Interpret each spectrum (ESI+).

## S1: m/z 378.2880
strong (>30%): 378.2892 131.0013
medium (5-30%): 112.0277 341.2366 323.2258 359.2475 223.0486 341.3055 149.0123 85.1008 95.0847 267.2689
Low-mass fragments fit 95.0847 C7H11+, 85.1008 C6H13+. No formula scored well. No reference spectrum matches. Observed at 976 s.

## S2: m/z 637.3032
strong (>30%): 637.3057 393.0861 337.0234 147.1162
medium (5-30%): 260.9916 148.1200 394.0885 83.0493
Low-mass fragments fit 147.1162 C11H15+, 83.0493 C5H7O+. No formula scored well. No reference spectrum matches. Observed at 1011 s.

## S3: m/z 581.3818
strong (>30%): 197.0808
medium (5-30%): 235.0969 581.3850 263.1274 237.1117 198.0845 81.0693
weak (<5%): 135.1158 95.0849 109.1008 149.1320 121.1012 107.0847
Tentative formulas, best first: C36H53O6+, score 0.61. Assuming C36H53O6+: peaks explained: 263.1274 C15H19O4+, 237.1117 C13H17O4+, 235.0969 C13H15O4+, 197.0808 C10H13O4+, 149.1320 C11H17+, 135.1158 C10H15+, 109.1008 C8H13+, 95.0849 C7H11+, 81.0693 C6H9+. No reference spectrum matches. Observed at 1020 s.

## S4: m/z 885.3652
strong (>30%): 119.0849 [C9H11+] 885.3656 [C53H59O8P2+ (precursor)]
medium (5-30%): 91.0536 [C7H7+] 689.2414 120.0884 377.0530 [C14H19O8P2+] 649.2103 767.2871 807.3193 [C47H53O8P2+ (C6H6 lost)] 455.1024
weak (<5%): 495.1324 83.0485 [C5H7O+] 690.2455 571.1629
Tentatively CC(C)(c1ccccc1)c1ccc(OP2(=O)OCC3(CO2)COP(=O)(Oc2ccc(C(C)(C)c4ccccc4)cc2C(C)(C)c2ccccc2)OC3)c(C(C)(C)c2ccccc2)c1 (C53H58O8P2, [M+H]+). This scan alone may not settle the call. Observed at 1071 s.
Ranked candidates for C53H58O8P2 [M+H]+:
0.52 CC(C)(c1ccccc1)c1ccc(OP2(=O)OCC3(CO2)COP(=O)(Oc2ccc(C(C)(C)c4ccccc4)cc2C(C)(C)c2ccccc2)OC3)c(C(C)(C)c2ccccc2)c1
0.48 something else

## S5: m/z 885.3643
strong (>30%): 119.0850 [C9H11+] 885.3669 [C53H59O8P2+ (precursor)]
medium (5-30%): 91.0538 [C7H7+] 377.0565 120.0883 689.2450
weak (<5%): 649.2131 767.2863 807.3218 [C47H53O8P2+ (C6H6 lost)] 455.1047 571.1655 495.1335 83.0485
Tentatively CC(C)(c1ccccc1)c1ccc(OP2(=O)OCC3(CO2)COP(=O)(Oc2ccc(C(C)(C)c4ccccc4)cc2C(C)(C)c2ccccc2)OC3)c(C(C)(C)c2ccccc2)c1 (C53H58O8P2, [M+H]+). Observed at 1073 s.
Ranked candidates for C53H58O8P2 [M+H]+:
0.55 CC(C)(c1ccccc1)c1ccc(OP2(=O)OCC3(CO2)COP(=O)(Oc2ccc(C(C)(C)c4ccccc4)cc2C(C)(C)c2ccccc2)OC3)c(C(C)(C)c2ccccc2)c1
0.45 something else

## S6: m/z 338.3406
strong (>30%): 338.3414 [C22H44NO+ (precursor)]
medium (5-30%): 321.3146 [C22H41O+ (NH3 lost)] 83.0848 [C6H11+] 97.1005 [C7H13+] 81.0695 [C6H9+] 95.0847 [C7H11+] 100.0755 [C5H10NO+] 69.0688 [C5H9+] 97.0642 [C6H9O+] 114.0907 [C6H12NO+] 303.3037 [C22H39+ (H2O + NH3 lost)] 93.0690 [C7H9+] 109.1004 [C8H13+] 111.0800 [C7H11O+] 121.1007 [C9H13+] 111.1164 [C8H15+] 107.0854 [C8H11+]
weak (<5%): 128.1063 [C7H14NO+] 135.1169 [C10H15+] 86.0591 [C4H8NO+] 322.3180 79.0531 [C6H7+] 149.1332 71.0849 [C5H11+] 125.0955 [C8H13O+] 139.1107 [C9H15O+] 85.1007 [C6H13+] 125.1314 [C9H17+]
Ion C22H44NO+, likely [M+H]+ of C22H43NO; structure open. Likely class: Fatty Acyls. Observed at 1079 s.

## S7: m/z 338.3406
strong (>30%): 338.3414 [C22H44NO+ (precursor)]
medium (5-30%): 321.3152 [C22H41O+ (NH3 lost)] 97.1008 [C7H13+] 83.0850 [C6H11+] 95.0848 [C7H11+] 69.0688 [C5H9+] 93.0694 [C7H9+] 303.3048 [C22H39+ (H2O + NH3 lost)] 81.0693 [C6H9+] 114.0908 [C6H12NO+] 97.0644 [C6H9O+] 121.1009 [C9H13+] 100.0753 [C5H10NO+] 107.0854 [C8H11+] 109.1010 [C8H13+] 135.1169 [C10H15+] 111.0802 [C7H11O+] 111.1161 [C8H15+]
weak (<5%): 322.3186 86.0594 [C4H8NO+] 128.1064 [C7H14NO+] 85.1007 [C6H13+] 79.0539 [C6H7+] 71.0849 [C5H11+] 125.0956 [C8H13O+] 149.1316 [C11H17+] 125.1333 142.1228 [C8H16NO+]
Ion C22H44NO+, likely [M+H]+ of C22H43NO; structure open. Likely class: Fatty Acyls. Observed at 1080 s.

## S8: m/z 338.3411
strong (>30%): 338.3416 [C22H44NO+ (precursor)]
medium (5-30%): 321.3151 [C22H41O+ (NH3 lost)] 83.0849 [C6H11+] 97.1006 [C7H13+] 95.0846 [C7H11+] 303.3046 [C22H39+ (H2O + NH3 lost)] 81.0693 [C6H9+] 69.0691 [C5H9+] 100.0750 [C5H10NO+] 93.0696 [C7H9+] 114.0906 [C6H12NO+] 121.1008 [C9H13+] 111.0798 [C7H11O+] 111.1160 [C8H15+] 97.0644 [C6H9O+] 135.1166 [C10H15+] 107.0846 [C8H11+]
weak (<5%): 109.1005 [C8H13+] 322.3183 86.0593 [C4H8NO+] 149.1317 [C11H17+] 85.1004 [C6H13+] 71.0849 [C5H11+] 123.1162 [C9H15+] 128.1069 [C7H14NO+] 125.0967 [C8H13O+] 79.0535 [C6H7+] 177.1635 [C13H21+]
Ion C22H44NO+, likely [M+H]+ of C22H43NO; structure open. Observed at 1082 s.

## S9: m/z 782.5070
strong (>30%): 219.1739 [C15H23O+]
medium (5-30%): 260.1642 [C16H22NO2+] 782.5078 [C41H78KNO8P+ (precursor)] 217.1585 [C15H21O+] 220.1782 346.1768 303.1705
weak (<5%): 564.3401 [C26H56KNO7P+] 261.1684
Tentative composition C41H78KNO8P+. This ion alone may not settle the call. Observed at 1119 s.

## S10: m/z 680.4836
strong (>30%): 680.4841 [C35H71NO9P+ (precursor)] 539.4664 [C33H63O5+] 211.2059 [C14H27O+] 285.2421 [C17H33O3+]
medium (5-30%): 540.4697 95.0853 [C7H11+] 85.1006 [C6H13+] 109.1009 [C8H13+] 111.1165 [C8H15+] 97.1007 [C7H13+] 329.2697 254.2482 [C16H32NO+] 229.2166 [C14H29O2+] 71.0851 [C5H11+] 83.0845 [C6H11+] 155.0102 [C3H8O5P+] 123.1174 [C9H15+] 81.0696 [C6H9+] 115.0873 137.1322 [C10H17+] 286.2460 69.0699 [C5H9+] 212.2100
weak (<5%): 173.0200 [C3H10O6P+] 125.1335
Tentatively the lipid PE 30:0;O (C35H70NO9P, [M+H]+). Observed at 1128 s.

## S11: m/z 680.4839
strong (>30%): 680.4854 [C35H71NO9P+ (precursor)] 539.4672 [C33H63O5+] 211.2056 [C14H27O+]
medium (5-30%): 285.2427 [C17H33O3+] 540.4716 95.0853 [C7H11+] 85.1009 [C6H13+] 97.1006 [C7H13+] 81.0694 [C6H9+] 115.0868 109.1006 [C8H13+] 229.2157 [C14H29O2+] 329.2687 [C19H37O4+] 111.1162 [C8H15+] 83.0850 [C6H11+] 71.0846 [C5H11+] 155.0104 [C3H8O5P+] 254.2484 [C16H32NO+] 123.1162 [C9H15+] 212.2093 69.0693 [C5H9+] 541.4750 137.1335 286.2474
weak (<5%): 193.1971 99.1168 [C7H15+]
Tentatively the lipid PE 30:0;O (C35H70NO9P, [M+H]+). Observed at 1130 s.

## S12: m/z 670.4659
strong (>30%): 105.0691 [C8H9+] 670.4688 [C40H64NO7+ (precursor)]
medium (5-30%): 625.4098 [C38H57O7+ (C2H7N lost)] 129.0537 [C6H9O3+] 111.0439 [C6H7O2+] 106.0723 235.1178 [C10H19O6+] 626.4125 668.5611 119.0496 [C8H7O+] 121.0652 [C8H9O+]
Ion C40H64NO7+, likely [M+NH4]+ of C40H60O7; structure open. This scan alone may not settle the call. Observed at 1134 s.

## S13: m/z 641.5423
strong (>30%): 115.0865 [C5H11N2O+] 641.5450 [C37H73N2O6+ (precursor)]
medium (5-30%): 116.0700 [C5H10NO2+] 70.0648 [C4H8N+] 352.2850 [C21H38NO3+] 133.0968 [C5H13N2O2+] 351.3005 [C21H39N2O2+]
weak (<5%): 105.0684 353.2886 113.0711 [C5H9N2O+] 159.0766
Ion C37H73N2O6+, likely [M+H]+ of C37H72N2O6; structure open. Observed at 1136 s.

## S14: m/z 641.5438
strong (>30%): 115.0861 [C5H11N2O+] 641.5439 [C37H73N2O6+ (precursor)]
medium (5-30%): 116.0704 [C5H10NO2+] 70.0643 [C4H8N+] 352.2848 [C21H38NO3+] 133.0968 [C5H13N2O2+] 351.3010 [C21H39N2O2+] 333.2911 [C21H37N2O+] 159.0760 [C6H11N2O3+]
weak (<5%): 353.2889 369.3091
Ion C37H73N2O6+, likely [M+H]+ of C37H72N2O6; structure open. Likely class: Carboxylic acids and derivatives. Observed at 1137 s.

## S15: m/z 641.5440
strong (>30%): 115.0862 [C5H11N2O+] 641.5447 [C37H73N2O6+ (precursor)]
medium (5-30%): 116.0703 [C5H10NO2+] 70.0642 [C4H8N+] 352.2853 [C21H38NO3+] 133.0966 [C5H13N2O2+] 116.0881 351.3005 [C21H39N2O2+]
weak (<5%): 159.0762 [C6H11N2O3+] 237.2214 369.3125 333.2896
Ion C37H73N2O6+, likely [M+H]+ of C37H72N2O6; structure open. Likely class: Carboxylic acids and derivatives. Observed at 1138 s.

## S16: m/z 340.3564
strong (>30%): 340.3569 [C22H46NO+ (precursor)]
medium (5-30%): 88.0753 [C4H10NO+] 102.0909 [C5H12NO+]
weak (<5%): 116.1065 [C6H14NO+] 74.0591 [C3H8NO+] 100.0751 [C5H10NO+] 130.1230 [C7H16NO+] 97.1007 [C7H13+] 83.0857 [C6H11+] 71.0847 [C5H11+] 85.1001 [C6H13+] 93.0696 [C7H9+] 338.3425 114.0908 [C6H12NO+] 97.0642 [C6H9O+] 69.0688 [C5H9+] 111.0794 [C7H11O+] 95.0846 [C7H11+] 144.1380 [C8H18NO+] 81.0694 [C6H9+]
Tentatively Docosanamide, CCCCCCCCCCCCCCCCCCCCCC(N)=O or a related isomer (C22H45NO, [M+H]+). Likely class: Fatty Acyls. Observed at 1141 s.
Ranked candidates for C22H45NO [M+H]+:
0.70 Docosanamide, CCCCCCCCCCCCCCCCCCCCCC(N)=O
0.30 something else

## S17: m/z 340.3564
strong (>30%): 340.3578 [C22H46NO+ (precursor)]
medium (5-30%): 88.0753 [C4H10NO+] 102.0909 [C5H12NO+]
weak (<5%): 116.1067 [C6H14NO+] 74.0593 [C3H8NO+] 83.0852 [C6H11+] 97.1008 [C7H13+] 130.1223 [C7H16NO+] 100.0751 [C5H10NO+] 95.0848 [C7H11+] 71.0849 [C5H11+] 86.0594 [C4H8NO+] 200.2014 [C12H26NO+] 85.1006 [C6H13+] 69.0687 [C5H9+] 144.1377 [C8H18NO+] 111.0805 [C7H11O+] 97.0649 [C6H9O+] 81.0696 [C6H9+] 93.0695 [C7H9+] 114.0907 [C6H12NO+] 89.0783 158.1557 172.1705 71.0493 [C4H7O+] 228.2325 [C14H30NO+] 103.0944 256.2633
Tentatively Docosanamide, CCCCCCCCCCCCCCCCCCCCCC(N)=O or a related isomer (C22H45NO, [M+H]+). Likely class: Fatty Acyls. Observed at 1144 s.
Ranked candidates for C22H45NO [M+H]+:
0.69 Docosanamide, CCCCCCCCCCCCCCCCCCCCCC(N)=O
0.31 something else

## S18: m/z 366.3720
strong (>30%): 366.3729 [C24H48NO+ (precursor)]
medium (5-30%): 349.3462 [C24H45O+ (NH3 lost)] 97.1012 [C7H13+] 83.0849 [C6H11+] 95.0851 [C7H11+] 331.3379 93.0698 [C7H9+] 100.0760 [C5H10NO+] 114.0910 [C6H12NO+] 81.0698 [C6H9+] 121.1003 [C9H13+]
weak (<5%): 135.1171 [C10H15+] 111.1171 [C8H15+] 107.0856 [C8H11+] 111.0801 [C7H11O+] 350.3518 97.0643 [C6H9O+] 69.0698 [C5H9+] 109.1012 [C8H13+] 71.0855 [C5H11+] 125.0964 [C8H13O+] 85.1003 [C6H13+]
Ion C24H48NO+, likely [M+H]+ of C24H47NO; structure open. Likely class: Fatty Acyls. Observed at 1144 s.

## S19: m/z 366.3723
strong (>30%): 366.3731 [C24H48NO+ (precursor)]
medium (5-30%): 349.3467 [C24H45O+ (NH3 lost)] 83.0848 [C6H11+] 97.1008 [C7H13+] 95.0851 [C7H11+] 109.1007 [C8H13+] 100.0754 [C5H10NO+] 69.0692 [C5H9+] 81.0693 [C6H9+] 114.0910 [C6H12NO+] 135.1165 [C10H15+] 331.3365 [C24H43+ (H2O + NH3 lost)] 107.0849 [C8H11+] 93.0697 [C7H9+] 97.0645 [C6H9O+] 111.1165 [C8H15+] 121.1007 [C9H13+] 111.0803 [C7H11O+] 350.3499 86.0595 [C4H8NO+]
weak (<5%): 128.1066 [C7H14NO+] 125.0961 [C8H13O+] 149.1326 [C11H17+] 85.1005 [C6H13+] 123.1162 [C9H15+] 71.0851 [C5H11+] 142.1223 [C8H16NO+] 79.0536 [C6H7+]
Ion C24H48NO+, likely [M+H]+ of C24H47NO; structure open. Likely class: Fatty Acyls. Observed at 1145 s.

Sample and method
Organism: Burkholderia
Mass spectrometer: impact
Strain: Burkholderia cenocepacia J2315
Medium: LB
Extract: ethyl acetate
Time: 48 h
Treatment: untreated control
Study: Burkholderia trimethoprim LB
Keywords: Burkholderia, Trimethoprim
Accession: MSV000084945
